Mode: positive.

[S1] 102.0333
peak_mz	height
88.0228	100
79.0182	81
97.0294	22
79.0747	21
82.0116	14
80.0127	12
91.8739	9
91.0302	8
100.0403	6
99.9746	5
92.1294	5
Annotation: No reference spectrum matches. Formula: undetermined. RT 3.3 min.

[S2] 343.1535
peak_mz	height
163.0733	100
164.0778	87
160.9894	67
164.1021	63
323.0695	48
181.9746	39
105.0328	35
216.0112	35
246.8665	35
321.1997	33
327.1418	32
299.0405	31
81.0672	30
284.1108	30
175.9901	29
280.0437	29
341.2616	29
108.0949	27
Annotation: Ion formula C20H23O5+; adduct and structure open. A better scan would help confirm this. Much of the strong signal is not assigned to this ion. RT 3.3 min.

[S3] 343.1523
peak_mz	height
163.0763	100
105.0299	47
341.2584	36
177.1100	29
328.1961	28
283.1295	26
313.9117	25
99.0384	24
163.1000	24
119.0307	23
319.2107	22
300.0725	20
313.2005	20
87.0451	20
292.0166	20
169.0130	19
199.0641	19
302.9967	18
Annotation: Ion formula C20H23O5+; adduct and structure open. A better scan would help confirm this. Much of the strong signal is not assigned to this ion. RT 3.3 min.

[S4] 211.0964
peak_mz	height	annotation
149.0601	100	C9H9O2+ (loss of C2H6O2)
105.0343	44	C7H5O+
175.1023	19
150.0659	18
106.0365	18
195.1250	18
85.1028	11
148.9943	11
84.9580	9
123.1194	9
81.9701	9
162.0202	8
203.0165	8
141.1334	8
169.9604	8
125.9852	8
151.9757	8
148.8463	8
Annotation: Likely formula C11H14O4 ([M+H]+, ion C11H15O4+). Confidence 0.79. RT 3.3 min.
Candidates for C11H14O4 [M+H]+, with the chance of each: 2-(2-Hydroxyethoxy)ethyl benzoate, O=C(OCCOCCO)c1ccccc1, p=0.37; not listed, p=0.63

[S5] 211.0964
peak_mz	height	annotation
149.0607	100	C9H9O2+ (loss of C2H6O2)
105.0347	41	C7H5O+
187.1360	15
186.0145	15
130.0872	13
89.0582	12
150.0641	12
145.0600	12
106.0370	12
147.1170	12
195.1242	11
139.1119	10	C9H15O+ (loss of C2O3)
177.9765	10
87.0470	10
123.0422	10
211.0927	10
95.0530	10
146.0050	10
Annotation: Likely formula C11H14O4 ([M+H]+, ion C11H15O4+). Confidence 0.73. RT 3.4 min.
Candidates for C11H14O4 [M+H]+, with the chance of each: 2-(2-Hydroxyethoxy)ethyl benzoate, O=C(OCCOCCO)c1ccccc1, p=0.11; not listed, p=0.89

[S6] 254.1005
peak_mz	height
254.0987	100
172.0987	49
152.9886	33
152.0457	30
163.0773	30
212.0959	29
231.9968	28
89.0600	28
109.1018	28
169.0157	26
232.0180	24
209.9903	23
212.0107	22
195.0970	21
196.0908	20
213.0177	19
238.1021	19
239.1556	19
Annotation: Ion formula probably C10H17NNaO5+. A better scan would help confirm this. Much of the strong signal is not assigned to this ion. RT 3.4 min.

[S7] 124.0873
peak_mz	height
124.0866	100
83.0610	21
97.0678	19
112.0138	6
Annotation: Ion formula C6H10N3+; adduct and structure open. RT 3.4 min.

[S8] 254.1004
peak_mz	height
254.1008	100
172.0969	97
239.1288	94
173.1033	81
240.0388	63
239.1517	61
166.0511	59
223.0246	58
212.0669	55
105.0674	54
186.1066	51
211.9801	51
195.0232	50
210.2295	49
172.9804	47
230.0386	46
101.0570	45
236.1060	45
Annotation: Ion formula C10H17NNaO5+; adduct and structure open. A better scan would help confirm this. Much of the strong signal is not assigned to this ion. RT 3.4 min.

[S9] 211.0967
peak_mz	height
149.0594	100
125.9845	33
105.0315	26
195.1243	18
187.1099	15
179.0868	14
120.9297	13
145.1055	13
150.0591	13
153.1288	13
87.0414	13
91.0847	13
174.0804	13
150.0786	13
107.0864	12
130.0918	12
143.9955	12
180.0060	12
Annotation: Ion formula probably C11H15O4+. Much of the strong signal is not assigned to this ion. RT 3.4 min.

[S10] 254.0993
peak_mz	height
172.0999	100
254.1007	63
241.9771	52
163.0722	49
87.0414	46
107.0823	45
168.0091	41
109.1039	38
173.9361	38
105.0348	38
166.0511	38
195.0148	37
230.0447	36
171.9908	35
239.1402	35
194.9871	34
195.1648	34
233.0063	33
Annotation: Ion formula C10H17NNaO5+; adduct and structure open. A better scan would help confirm this. Much of the strong signal is not assigned to this ion. RT 3.4 min.

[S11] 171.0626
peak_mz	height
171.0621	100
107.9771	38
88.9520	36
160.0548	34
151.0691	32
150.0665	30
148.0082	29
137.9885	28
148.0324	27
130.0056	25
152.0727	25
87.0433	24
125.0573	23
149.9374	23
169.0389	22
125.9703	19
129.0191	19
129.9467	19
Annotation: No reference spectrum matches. Formula: undetermined. Mass differences fit CH2O2 to 125.0573. Low-mass fragments fit 87.0433 C4H7O2+. RT 3.4 min.

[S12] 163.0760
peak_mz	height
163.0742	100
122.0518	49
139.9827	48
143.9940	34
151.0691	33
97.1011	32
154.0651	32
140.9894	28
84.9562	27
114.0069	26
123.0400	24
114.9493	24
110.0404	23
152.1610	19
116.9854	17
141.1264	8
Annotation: Ion formula probably C10H11O2+. A better scan would help confirm this. Much of the strong signal is not assigned to this ion. RT 3.4 min.

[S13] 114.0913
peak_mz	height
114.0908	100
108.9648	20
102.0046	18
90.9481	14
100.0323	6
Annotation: Ion formula probably C6H12NO+. RT 3.5 min.

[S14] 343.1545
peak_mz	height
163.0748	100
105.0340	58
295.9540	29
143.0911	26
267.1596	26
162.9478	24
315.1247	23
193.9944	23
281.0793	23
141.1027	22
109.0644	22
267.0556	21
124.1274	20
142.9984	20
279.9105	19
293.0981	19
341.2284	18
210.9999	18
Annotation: Likely formula C20H22O5 ([M+H]+, ion C20H23O5+). RT 3.5 min.

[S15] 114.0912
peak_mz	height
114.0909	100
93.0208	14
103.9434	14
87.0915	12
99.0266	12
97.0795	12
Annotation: Ion formula probably C6H12NO+. A better scan would help confirm this. RT 3.5 min.

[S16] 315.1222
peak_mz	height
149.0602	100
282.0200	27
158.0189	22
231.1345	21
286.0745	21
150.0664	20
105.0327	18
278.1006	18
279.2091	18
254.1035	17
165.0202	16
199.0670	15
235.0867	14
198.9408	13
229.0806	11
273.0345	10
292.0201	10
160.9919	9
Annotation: Ion formula probably C18H19O5+. A better scan would help confirm this. Much of the strong signal is not assigned to this ion. RT 3.5 min.

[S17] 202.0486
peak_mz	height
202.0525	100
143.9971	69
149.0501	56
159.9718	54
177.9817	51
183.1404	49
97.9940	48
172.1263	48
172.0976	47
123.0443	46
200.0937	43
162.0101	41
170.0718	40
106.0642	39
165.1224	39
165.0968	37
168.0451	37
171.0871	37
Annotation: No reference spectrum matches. Formula: undetermined. RT 3.5 min.

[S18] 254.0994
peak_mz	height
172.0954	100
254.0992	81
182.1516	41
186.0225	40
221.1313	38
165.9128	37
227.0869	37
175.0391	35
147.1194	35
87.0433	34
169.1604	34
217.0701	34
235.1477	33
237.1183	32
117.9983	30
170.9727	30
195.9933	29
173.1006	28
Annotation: Ion formula probably C10H17NNaO5+. A better scan would help confirm this. Much of the strong signal is not assigned to this ion. RT 3.6 min.

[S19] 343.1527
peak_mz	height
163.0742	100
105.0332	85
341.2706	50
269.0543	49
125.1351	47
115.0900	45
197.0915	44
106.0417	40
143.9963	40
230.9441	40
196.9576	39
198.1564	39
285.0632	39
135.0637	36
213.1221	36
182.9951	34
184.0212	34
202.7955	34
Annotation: Ion formula probably C20H23O5+. A better scan would help confirm this. Much of the strong signal is not assigned to this ion. RT 3.6 min.

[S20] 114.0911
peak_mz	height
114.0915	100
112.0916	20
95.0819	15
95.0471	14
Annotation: Ion formula probably C6H12NO+. RT 3.6 min.

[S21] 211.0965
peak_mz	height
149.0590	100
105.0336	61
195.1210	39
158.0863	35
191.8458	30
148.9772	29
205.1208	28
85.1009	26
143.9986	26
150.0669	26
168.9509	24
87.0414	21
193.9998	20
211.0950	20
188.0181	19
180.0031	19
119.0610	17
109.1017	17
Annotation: Likely formula C11H14O4 ([M+H]+, ion C11H15O4+). Much of the strong signal is not assigned to this ion. RT 3.8 min.

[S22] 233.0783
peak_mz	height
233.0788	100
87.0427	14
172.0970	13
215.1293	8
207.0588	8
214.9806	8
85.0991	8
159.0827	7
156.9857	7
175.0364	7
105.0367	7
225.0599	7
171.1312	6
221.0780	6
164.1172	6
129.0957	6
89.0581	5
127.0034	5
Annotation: Ion formula probably C11H14NaO4+. Another ion of the same compound would help confirm this. RT 3.8 min.

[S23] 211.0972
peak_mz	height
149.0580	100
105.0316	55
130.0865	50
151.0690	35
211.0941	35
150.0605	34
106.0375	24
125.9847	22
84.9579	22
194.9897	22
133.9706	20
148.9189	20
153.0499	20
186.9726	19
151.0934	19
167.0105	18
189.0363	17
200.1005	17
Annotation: Ion formula probably C11H15O4+. A better scan would help confirm this. Much of the strong signal is not assigned to this ion. RT 3.8 min.

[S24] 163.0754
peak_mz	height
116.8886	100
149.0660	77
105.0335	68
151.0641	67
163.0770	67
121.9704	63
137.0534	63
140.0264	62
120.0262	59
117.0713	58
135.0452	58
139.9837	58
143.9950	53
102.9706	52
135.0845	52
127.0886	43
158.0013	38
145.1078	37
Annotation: Ion formula probably C10H11O2+. A better scan would help confirm this. Much of the strong signal is not assigned to this ion. RT 3.8 min.

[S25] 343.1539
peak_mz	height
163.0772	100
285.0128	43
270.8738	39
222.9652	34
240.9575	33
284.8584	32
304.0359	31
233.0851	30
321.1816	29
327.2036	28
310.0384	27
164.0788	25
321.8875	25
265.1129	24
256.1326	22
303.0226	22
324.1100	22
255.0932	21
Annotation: Ion formula C20H23O5+; adduct and structure open. A better scan would help confirm this. Much of the strong signal is not assigned to this ion. RT 3.8 min.

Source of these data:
Organism or sample type: Homo sapiens
Mass spectrometer: maXis (Bruker Daltonics maXis series)
Preparation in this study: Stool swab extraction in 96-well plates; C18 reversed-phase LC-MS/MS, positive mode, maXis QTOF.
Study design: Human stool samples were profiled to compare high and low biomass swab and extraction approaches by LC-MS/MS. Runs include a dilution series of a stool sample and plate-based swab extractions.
Material: human stool
Study: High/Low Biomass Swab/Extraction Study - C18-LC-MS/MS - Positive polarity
Keywords: HighBiomass, LowBiomass
